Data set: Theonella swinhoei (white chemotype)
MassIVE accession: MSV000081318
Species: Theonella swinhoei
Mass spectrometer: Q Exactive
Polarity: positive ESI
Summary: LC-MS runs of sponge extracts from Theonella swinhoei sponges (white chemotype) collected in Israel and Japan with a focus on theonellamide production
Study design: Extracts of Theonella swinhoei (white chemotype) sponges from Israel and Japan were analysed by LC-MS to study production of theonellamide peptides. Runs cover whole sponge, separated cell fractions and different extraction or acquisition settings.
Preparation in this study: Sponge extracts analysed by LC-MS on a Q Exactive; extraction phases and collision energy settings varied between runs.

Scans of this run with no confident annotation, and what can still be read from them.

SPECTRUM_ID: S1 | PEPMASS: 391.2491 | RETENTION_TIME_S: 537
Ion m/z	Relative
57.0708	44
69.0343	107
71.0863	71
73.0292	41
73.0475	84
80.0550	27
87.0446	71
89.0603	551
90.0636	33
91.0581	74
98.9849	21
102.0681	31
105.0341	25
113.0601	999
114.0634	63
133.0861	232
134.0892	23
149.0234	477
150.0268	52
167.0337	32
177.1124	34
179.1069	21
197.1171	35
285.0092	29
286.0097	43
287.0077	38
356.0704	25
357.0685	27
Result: Low-mass fragments fit 113.0601 C6H9O2+, 89.0603 C4H9O2+, 87.0446 C4H7O2+, 71.0863 C5H11+, 69.0343 C4H5O+. No confident formula. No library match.

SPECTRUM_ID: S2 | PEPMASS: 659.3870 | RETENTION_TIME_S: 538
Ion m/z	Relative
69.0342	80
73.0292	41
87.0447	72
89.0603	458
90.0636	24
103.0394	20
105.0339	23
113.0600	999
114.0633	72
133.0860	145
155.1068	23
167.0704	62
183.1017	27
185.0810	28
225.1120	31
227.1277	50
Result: Low-mass fragments fit 113.0600 C6H9O2+, 89.0603 C4H9O2+, 87.0447 C4H7O2+, 69.0342 C4H5O+. No confident formula. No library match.

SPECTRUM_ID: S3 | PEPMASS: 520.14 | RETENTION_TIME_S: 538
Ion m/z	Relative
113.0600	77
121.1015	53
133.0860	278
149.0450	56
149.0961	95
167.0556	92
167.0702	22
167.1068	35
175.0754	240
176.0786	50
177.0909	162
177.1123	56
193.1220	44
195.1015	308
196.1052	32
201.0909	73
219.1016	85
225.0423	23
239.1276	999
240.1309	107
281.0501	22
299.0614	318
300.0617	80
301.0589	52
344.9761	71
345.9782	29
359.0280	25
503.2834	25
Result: Low-mass fragments fit 121.1015 C9H13+, 113.0600 C6H9O2+. No confident formula. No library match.

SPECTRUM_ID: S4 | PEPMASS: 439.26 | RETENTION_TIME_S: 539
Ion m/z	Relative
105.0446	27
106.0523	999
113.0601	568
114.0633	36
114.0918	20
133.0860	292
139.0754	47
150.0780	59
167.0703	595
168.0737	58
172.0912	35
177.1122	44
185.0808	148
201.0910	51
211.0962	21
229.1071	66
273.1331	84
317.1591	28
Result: Low-mass fragments fit 150.0780 C6H8N5+, 113.0601 C6H9O2+. No confident formula. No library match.

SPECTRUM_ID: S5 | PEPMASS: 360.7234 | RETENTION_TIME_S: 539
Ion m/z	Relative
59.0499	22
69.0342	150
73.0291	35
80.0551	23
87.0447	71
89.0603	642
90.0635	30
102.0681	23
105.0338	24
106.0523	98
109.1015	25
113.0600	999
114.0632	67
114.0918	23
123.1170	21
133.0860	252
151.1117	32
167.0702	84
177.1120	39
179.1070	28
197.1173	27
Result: Low-mass fragments fit 113.0600 C6H9O2+, 89.0603 C4H9O2+, 87.0447 C4H7O2+, 69.0342 C4H5O+. No confident formula. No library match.

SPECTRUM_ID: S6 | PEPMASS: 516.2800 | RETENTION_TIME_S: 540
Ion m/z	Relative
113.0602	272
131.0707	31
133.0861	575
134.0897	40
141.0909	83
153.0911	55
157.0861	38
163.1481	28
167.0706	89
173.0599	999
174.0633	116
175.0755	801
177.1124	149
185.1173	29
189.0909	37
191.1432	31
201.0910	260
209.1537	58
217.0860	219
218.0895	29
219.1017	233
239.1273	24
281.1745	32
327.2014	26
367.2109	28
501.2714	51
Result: Low-mass fragments fit 113.0602 C6H9O2+. No confident formula. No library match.

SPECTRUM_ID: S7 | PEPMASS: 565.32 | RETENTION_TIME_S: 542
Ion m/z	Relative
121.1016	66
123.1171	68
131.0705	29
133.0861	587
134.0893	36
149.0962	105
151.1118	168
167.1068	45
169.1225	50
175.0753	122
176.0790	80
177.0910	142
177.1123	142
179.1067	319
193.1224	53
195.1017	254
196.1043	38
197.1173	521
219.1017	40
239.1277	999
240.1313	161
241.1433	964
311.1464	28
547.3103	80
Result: Low-mass fragments fit 123.1171 C9H15+, 121.1016 C9H13+. No confident formula. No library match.

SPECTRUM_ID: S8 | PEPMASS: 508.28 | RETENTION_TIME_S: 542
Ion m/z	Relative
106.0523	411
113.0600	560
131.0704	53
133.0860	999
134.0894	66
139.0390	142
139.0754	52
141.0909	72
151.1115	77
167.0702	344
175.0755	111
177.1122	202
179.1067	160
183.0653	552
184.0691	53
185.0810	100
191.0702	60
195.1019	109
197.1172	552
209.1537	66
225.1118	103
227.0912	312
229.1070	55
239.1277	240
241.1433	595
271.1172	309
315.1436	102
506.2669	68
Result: Low-mass fragments fit 113.0600 C6H9O2+. No confident formula. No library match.

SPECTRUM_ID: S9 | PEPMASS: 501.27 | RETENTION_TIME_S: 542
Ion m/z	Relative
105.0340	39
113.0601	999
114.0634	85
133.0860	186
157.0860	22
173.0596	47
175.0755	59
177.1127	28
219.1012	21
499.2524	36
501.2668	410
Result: Low-mass fragments fit 113.0601 C6H9O2+. No confident formula. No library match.

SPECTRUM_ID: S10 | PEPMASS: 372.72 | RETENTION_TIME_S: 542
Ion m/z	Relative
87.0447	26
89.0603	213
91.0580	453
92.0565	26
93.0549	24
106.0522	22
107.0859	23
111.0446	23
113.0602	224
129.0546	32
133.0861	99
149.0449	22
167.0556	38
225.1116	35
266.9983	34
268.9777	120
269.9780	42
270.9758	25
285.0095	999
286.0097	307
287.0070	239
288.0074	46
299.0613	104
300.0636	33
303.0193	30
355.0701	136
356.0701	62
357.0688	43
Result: Low-mass fragments fit 113.0602 C6H9O2+, 89.0603 C4H9O2+. No confident formula. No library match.

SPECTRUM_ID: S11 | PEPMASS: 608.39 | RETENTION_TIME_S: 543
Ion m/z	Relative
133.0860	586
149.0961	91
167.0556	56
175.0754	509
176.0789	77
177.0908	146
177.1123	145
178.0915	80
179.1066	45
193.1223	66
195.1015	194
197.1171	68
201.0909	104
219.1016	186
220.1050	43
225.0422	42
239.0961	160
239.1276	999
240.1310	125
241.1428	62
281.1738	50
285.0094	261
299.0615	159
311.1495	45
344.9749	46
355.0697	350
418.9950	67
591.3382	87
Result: Reads as siloxane background ion. Confidence 0.95.

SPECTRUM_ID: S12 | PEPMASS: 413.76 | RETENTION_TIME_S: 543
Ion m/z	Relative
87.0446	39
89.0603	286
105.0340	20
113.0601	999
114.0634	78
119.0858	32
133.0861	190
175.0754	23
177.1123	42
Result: Low-mass fragments fit 113.0601 C6H9O2+, 89.0603 C4H9O2+. No confident formula. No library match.

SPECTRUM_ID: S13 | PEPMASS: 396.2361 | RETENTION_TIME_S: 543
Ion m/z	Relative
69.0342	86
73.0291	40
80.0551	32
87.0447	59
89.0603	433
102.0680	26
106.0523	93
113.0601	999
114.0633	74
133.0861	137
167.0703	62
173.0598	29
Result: Low-mass fragments fit 113.0601 C6H9O2+, 89.0603 C4H9O2+, 87.0447 C4H7O2+, 69.0342 C4H5O+. No confident formula. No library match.

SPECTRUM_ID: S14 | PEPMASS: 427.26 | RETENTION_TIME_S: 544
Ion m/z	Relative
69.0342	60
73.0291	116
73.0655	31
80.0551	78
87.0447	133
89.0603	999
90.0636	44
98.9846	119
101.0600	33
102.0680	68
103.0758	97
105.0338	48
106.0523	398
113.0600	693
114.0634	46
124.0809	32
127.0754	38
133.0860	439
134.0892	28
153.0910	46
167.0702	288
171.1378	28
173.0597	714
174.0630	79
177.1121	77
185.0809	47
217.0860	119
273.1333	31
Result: Low-mass fragments fit 113.0600 C6H9O2+, 103.0758 C5H11O2+, 89.0603 C4H9O2+, 87.0447 C4H7O2+, 73.0291 C3H5O2+, 69.0342 C4H5O+. No confident formula. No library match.

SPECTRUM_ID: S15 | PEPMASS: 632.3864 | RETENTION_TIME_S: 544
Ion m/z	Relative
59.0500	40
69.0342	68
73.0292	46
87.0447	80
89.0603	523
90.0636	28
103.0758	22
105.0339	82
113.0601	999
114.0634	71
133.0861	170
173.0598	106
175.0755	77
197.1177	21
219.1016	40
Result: Low-mass fragments fit 113.0601 C6H9O2+, 89.0603 C4H9O2+, 87.0447 C4H7O2+, 69.0342 C4H5O+. No confident formula. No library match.

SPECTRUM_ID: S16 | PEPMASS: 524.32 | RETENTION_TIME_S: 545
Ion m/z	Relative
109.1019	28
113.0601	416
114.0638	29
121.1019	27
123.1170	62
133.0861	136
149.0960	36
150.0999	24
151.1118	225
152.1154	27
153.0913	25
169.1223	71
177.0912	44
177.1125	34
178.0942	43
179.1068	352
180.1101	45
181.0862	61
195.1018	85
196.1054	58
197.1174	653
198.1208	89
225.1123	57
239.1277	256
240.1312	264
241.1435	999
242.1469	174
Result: Low-mass fragments fit 123.1170 C9H15+, 113.0601 C6H9O2+. No confident formula. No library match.

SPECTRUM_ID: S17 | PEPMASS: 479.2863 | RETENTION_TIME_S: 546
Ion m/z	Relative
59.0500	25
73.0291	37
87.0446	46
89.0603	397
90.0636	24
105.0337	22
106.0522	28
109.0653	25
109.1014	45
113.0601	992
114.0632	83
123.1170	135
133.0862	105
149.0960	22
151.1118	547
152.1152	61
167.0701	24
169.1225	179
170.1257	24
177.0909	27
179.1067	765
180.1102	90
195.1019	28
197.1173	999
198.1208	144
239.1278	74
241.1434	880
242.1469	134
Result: Low-mass fragments fit 123.1170 C9H15+, 113.0601 C6H9O2+, 89.0603 C4H9O2+. No confident formula. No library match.

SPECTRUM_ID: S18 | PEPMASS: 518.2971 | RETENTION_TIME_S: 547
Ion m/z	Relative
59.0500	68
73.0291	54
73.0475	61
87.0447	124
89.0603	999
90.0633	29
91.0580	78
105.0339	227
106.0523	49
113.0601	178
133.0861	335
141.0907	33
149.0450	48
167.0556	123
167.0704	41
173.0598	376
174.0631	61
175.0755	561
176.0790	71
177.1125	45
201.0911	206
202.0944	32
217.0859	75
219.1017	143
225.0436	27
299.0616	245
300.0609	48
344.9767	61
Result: Low-mass fragments fit 113.0601 C6H9O2+, 89.0603 C4H9O2+, 87.0447 C4H7O2+, 73.0291 C3H5O2+, 59.0500 C3H7O+. No confident formula. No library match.

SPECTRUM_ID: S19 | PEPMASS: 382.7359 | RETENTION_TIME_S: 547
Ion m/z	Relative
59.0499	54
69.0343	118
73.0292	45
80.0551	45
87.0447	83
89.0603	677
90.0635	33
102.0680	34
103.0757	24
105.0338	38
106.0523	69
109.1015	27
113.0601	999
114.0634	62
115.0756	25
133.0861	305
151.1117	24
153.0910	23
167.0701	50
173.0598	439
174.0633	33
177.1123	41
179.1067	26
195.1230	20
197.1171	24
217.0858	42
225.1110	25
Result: Low-mass fragments fit 113.0601 C6H9O2+, 89.0603 C4H9O2+, 87.0447 C4H7O2+, 69.0343 C4H5O+, 59.0499 C3H7O+. No confident formula. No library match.
